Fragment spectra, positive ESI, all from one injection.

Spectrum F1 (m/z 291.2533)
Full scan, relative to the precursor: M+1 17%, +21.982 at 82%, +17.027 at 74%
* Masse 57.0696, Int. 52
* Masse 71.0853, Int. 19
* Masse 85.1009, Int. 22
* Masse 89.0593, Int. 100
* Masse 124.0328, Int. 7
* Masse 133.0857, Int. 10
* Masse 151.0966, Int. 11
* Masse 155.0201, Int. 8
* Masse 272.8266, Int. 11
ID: Likely 2-[2-(2-decoxyethoxy)ethoxy]ethanol, CCCCCCCCCCOCCOCCOCCO or a close isomer (C16H34O4, [M+H]+). Likely class: Organooxygen compounds. Estimated probability 0.72. Eluted at 10.8 min. Collision energy 35.
Assigned peaks: 151.0966: C6H15O4+ | 85.1009: C6H13+ | 71.0853: C5H11+ | 57.0696: C4H9+
Possible structures for C16H34O4 [M+H]+ (probability): 2-[2-(2-decoxyethoxy)ethoxy]ethanol, CCCCCCCCCCOCCOCCOCCO: 72% | not listed: 28%

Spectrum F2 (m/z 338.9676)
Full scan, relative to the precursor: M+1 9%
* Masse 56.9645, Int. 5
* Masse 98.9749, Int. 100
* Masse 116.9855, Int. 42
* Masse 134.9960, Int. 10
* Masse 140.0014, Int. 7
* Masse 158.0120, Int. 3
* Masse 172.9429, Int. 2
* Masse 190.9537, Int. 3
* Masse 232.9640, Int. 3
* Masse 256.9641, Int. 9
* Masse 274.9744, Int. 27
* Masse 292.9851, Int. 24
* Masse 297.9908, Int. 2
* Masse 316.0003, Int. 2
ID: Likely inorganic or metal-containing ion. Estimated probability 0.80. Eluted at 10.8 min. Collision energy 35.

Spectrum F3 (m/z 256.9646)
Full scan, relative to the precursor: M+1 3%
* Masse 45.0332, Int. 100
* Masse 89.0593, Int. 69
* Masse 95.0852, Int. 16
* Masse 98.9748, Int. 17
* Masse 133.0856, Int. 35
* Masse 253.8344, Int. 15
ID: Fragments with one fitting formula: 45.0332 C2H5O+. No confident formula. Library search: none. Eluted at 10.8 min. Collision energy 35.

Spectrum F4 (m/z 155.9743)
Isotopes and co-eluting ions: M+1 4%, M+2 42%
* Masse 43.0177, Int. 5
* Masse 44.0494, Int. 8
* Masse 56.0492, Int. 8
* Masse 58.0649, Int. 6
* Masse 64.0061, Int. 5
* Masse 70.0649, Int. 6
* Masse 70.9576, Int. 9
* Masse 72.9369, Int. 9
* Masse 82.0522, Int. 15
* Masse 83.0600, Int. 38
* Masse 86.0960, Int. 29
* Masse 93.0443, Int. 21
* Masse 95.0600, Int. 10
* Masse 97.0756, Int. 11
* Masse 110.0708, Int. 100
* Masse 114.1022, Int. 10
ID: No confident formula. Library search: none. Eluted at 10.8 min. Collision energy 35.

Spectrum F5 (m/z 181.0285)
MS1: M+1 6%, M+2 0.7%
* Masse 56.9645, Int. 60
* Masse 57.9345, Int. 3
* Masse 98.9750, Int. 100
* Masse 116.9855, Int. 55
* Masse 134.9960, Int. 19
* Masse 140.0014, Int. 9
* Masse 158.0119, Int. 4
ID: Likely inorganic or metal-containing ion. Estimated probability 0.80. Eluted at 10.8 min. Collision energy 35.

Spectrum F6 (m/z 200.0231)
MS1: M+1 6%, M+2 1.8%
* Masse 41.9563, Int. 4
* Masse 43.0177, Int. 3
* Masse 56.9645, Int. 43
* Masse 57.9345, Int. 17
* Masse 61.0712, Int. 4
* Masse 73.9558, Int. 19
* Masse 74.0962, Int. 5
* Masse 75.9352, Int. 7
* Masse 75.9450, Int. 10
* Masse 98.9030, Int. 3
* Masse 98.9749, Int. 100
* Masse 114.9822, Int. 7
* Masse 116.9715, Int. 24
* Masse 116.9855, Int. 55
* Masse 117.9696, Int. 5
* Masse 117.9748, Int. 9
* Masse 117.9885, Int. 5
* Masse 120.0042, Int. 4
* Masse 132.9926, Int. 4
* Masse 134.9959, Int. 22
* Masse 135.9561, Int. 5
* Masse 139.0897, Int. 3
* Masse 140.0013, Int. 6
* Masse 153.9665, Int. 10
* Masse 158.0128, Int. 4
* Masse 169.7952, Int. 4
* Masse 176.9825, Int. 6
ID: Likely inorganic or metal-containing ion. Estimated probability 0.80. Eluted at 10.8 min. Collision energy 35.

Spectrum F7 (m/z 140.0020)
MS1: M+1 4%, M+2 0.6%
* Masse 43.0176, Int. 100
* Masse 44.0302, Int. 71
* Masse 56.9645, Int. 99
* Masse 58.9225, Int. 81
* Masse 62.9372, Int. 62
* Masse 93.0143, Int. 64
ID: Likely inorganic or metal-containing ion. This scan alone may not settle the call. Estimated probability 0.78. Eluted at 10.8 min. Collision energy 35.

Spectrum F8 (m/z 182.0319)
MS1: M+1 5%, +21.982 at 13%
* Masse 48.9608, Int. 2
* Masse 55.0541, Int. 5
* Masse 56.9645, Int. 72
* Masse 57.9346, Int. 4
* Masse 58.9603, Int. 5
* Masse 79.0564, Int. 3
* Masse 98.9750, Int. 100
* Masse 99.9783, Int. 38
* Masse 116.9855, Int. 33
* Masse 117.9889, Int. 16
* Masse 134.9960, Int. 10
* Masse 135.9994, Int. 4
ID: Likely inorganic or metal-containing ion. Estimated probability 0.80. Eluted at 10.8 min. Collision energy 35.

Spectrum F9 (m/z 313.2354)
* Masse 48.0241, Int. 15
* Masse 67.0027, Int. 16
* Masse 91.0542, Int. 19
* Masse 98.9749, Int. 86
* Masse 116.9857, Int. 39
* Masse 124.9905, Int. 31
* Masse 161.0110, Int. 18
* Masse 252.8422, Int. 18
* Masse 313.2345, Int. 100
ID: Ion formula C16H34NaO4+; adduct and structure open. This ion alone may not settle the call. Some main peaks are unassigned, so the spectrum may be mixed. The spectrum may be mixed. Eluted at 10.9 min. Collision energy 35.

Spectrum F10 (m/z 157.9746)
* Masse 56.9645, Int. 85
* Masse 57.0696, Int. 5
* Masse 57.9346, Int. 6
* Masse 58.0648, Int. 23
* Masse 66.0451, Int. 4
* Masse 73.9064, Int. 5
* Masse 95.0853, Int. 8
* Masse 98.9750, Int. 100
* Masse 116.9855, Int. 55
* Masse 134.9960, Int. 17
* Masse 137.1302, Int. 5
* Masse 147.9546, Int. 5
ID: Likely inorganic or metal-containing ion. Estimated probability 0.80. The spectrum may be mixed. Eluted at 10.9 min. Collision energy 35.

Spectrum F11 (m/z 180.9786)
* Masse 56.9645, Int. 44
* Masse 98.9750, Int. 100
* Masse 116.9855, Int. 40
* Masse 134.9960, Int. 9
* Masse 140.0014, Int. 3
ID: Likely inorganic or metal-containing ion. Estimated probability 0.80. The spectrum may be mixed. Eluted at 10.8 min. Collision energy 35.

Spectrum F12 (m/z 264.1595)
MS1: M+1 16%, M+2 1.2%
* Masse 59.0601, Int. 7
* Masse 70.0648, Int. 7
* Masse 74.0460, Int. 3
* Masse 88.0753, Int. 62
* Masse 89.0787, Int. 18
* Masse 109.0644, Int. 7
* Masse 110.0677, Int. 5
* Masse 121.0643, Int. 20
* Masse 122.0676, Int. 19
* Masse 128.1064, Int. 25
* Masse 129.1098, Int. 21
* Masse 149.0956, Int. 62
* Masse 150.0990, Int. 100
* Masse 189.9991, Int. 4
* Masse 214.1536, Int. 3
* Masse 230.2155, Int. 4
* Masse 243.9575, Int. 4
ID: Ion C15H22NO3+, likely [M+H]+ of C15H21NO3; structure open. Estimated probability 0.96. Eluted at 10.8 min. Collision energy 35.
Assigned peaks: 149.0956: C10H13O+ | 128.1064: C7H14NO+ | 121.0643: C8H9O+ | 109.0644: C7H9O+ | 88.0753: C4H10NO+ | 70.0648: C4H8N+
Possible structures for C15H21NO3 [M+H]+ (probability): 1-(4-methoxyphenyl)-2-methyl-2-morpholin-4-ylpropan-1-one, COc1ccc(C(=O)C(C)(C)N2CCOCC2)cc1: 27% | 1-(3-methoxyphenyl)-2-methyl-2-morpholin-4-ylpropan-1-one, COc1cccc(C(=O)C(C)(C)N2CCOCC2)c1: 5% | 2-(4-methoxyphenyl)-2-methyl-1-morpholin-4-ylpropan-1-one, COc1ccc(C(C)(C)C(=O)N2CCOCC2)cc1: 4% | not listed: 64%

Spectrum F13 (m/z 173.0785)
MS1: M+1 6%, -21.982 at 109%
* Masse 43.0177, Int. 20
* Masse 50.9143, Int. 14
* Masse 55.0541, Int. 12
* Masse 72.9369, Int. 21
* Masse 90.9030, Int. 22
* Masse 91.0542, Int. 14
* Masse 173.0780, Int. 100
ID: Ion formula probably C6H14NaO4+. This scan alone may not settle the call. Eluted at 10.8 min. Collision energy 35.

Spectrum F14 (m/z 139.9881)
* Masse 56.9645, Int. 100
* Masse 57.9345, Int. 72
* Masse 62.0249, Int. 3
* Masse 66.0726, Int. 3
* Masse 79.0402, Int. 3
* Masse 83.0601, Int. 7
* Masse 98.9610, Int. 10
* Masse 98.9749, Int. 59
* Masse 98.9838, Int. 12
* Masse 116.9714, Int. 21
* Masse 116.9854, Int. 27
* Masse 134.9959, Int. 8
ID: Likely inorganic or metal-containing ion. Estimated probability 0.80. The spectrum may be mixed. Eluted at 10.8 min. Collision energy 35.

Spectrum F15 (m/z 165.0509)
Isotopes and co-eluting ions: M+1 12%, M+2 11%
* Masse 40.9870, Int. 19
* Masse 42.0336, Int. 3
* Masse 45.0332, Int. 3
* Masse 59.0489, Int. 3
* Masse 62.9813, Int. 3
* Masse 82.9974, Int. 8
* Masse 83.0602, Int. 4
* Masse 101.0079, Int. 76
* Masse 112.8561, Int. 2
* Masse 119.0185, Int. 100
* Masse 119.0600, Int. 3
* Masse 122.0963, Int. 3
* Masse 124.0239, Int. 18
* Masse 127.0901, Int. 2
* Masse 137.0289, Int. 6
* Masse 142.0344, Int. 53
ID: Likely magnesium adduct ion: MgC6H9N2O2+. Estimated probability 0.65. Eluted at 10.8 min. Collision energy 35.

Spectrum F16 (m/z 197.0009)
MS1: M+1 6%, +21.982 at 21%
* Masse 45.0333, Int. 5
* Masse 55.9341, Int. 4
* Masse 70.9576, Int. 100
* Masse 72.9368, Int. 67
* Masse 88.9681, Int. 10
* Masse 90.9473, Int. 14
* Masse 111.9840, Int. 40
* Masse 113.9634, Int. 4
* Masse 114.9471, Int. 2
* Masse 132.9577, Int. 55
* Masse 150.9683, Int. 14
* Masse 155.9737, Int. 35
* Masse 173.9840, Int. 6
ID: Likely inorganic or metal-containing ion. Estimated probability 0.80. Eluted at 10.8 min. Collision energy 35.

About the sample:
Source: Homo sapiens
Instrument: Thermo Orbitrap Fusion Lumos Tribrid
Study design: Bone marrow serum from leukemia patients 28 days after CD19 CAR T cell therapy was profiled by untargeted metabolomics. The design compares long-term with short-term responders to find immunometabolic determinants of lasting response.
Run details: material: bone marrow serum; treatment: CD19 CAR T cell therapy; clinical group: leukemia, long-term responder to CD19 CAR T therapy; method: HILIC positive; time: day 28 after CAR T infusion
Project: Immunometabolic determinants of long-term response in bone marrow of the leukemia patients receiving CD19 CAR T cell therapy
